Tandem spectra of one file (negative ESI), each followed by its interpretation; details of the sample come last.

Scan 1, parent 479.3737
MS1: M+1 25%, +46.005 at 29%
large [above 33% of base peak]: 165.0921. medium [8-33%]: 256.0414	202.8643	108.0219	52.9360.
Ion C29H51O5-, likely [M-H]- of C29H52O5; structure open. This scan alone may not settle the call. Confidence 0.92. Retention time: 532 s. CE 30.
Peak formulas, by exact mass: 165.0921: C10H13O2-; 108.0219: C6H4O2-•

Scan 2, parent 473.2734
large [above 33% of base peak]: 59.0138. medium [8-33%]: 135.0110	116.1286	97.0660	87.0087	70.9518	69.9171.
No confident formula. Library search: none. The spectrum may be mixed. Retention time: 532 s. CE 30.

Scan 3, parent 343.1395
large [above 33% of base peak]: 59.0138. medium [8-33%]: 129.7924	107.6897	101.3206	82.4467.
Best ion formula, uncertain: C16H23O8-. This scan alone may not settle the call. Some main peaks are unassigned, so the spectrum may be mixed. The spectrum may be mixed. Retention time: 532 s. CE 30.

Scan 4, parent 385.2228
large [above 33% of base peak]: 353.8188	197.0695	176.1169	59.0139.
Best ion formula, uncertain: C20H33O7-. The spectrum may be mixed. Retention time: 532 s. CE 30.

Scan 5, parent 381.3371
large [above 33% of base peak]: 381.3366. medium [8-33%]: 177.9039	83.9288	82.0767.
Best ion formula, uncertain: C24H45O3-. This scan alone may not settle the call. The spectrum may be mixed. Retention time: 532 s. CE 30.

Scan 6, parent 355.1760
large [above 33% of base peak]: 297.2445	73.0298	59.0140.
Best ion formula, uncertain: C18H27O7-. Confidence 0.68. The spectrum may be mixed. Retention time: 532 s. CE 30.
Peak formulas, by exact mass: 73.0298: C3H5O2-; 59.0140: C2H3O2-

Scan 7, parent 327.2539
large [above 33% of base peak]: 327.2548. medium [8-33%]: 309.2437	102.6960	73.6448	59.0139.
The ion is C19H35O4-. Confidence 0.98. The spectrum may be mixed. Retention time: 532 s. CE 30.
Peak formulas, by exact mass: 327.2548: C19H35O4- precursor; 309.2437: C19H33O3- (H2O lost); 59.0139: C2H3O2-

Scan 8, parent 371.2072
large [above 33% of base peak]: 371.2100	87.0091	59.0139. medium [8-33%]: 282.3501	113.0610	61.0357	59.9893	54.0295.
The ion is C19H31O7-. This scan alone may not settle the call. Confidence 0.95. The spectrum may be mixed. Retention time: 532 s. CE 30.
Peak formulas, by exact mass: 371.2100: C19H31O7- precursor; 113.0610: C6H9O2-; 87.0091: C3H3O3-; 59.0139: C2H3O2-

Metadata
Organism or sample type: Caenorhabditis elegans
Instrument: Thermo Orbitrap ID-X Tribrid
Preparation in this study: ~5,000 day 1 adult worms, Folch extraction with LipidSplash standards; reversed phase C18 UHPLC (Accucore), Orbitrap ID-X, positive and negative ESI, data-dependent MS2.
Run details: time: day 1 adult; material: whole worms (day 1 adults); medium: NGM plates with OP50, 51 mM NaCl; genotype: wild type; method: negative mode lipidomics, C18
Title: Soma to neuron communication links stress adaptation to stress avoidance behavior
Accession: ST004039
